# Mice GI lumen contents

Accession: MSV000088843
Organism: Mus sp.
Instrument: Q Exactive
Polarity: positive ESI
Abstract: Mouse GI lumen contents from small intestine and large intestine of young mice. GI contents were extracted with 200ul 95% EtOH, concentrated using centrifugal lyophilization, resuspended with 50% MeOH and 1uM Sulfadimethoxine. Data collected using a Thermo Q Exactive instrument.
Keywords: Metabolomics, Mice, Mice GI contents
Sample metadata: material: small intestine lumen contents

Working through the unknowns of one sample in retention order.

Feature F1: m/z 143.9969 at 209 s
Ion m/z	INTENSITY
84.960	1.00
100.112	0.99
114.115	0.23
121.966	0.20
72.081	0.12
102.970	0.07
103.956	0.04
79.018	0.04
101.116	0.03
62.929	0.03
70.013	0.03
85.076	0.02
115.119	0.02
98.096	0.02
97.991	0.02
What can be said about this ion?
Reads as inorganic or metal-containing ion. This scan alone may not settle the call.

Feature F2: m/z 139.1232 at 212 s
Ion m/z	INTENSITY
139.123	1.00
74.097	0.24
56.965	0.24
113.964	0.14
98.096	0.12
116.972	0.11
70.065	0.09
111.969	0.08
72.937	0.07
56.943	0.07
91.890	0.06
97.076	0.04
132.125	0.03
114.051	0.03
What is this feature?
Ion formula probably C8H15N2+. The call may need more than this one scan.

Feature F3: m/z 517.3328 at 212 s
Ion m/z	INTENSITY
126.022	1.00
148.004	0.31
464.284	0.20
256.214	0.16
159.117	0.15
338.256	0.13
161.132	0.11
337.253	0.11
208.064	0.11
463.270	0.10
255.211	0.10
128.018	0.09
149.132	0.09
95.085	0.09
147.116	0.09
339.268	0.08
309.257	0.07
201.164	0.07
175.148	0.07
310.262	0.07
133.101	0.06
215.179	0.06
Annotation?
Fragments with one fitting formula: 161.132 C12H17+, 159.117 C12H15+, 149.132 C11H17+, 147.116 C11H15+, 133.101 C10H13+, 95.085 C7H11+.
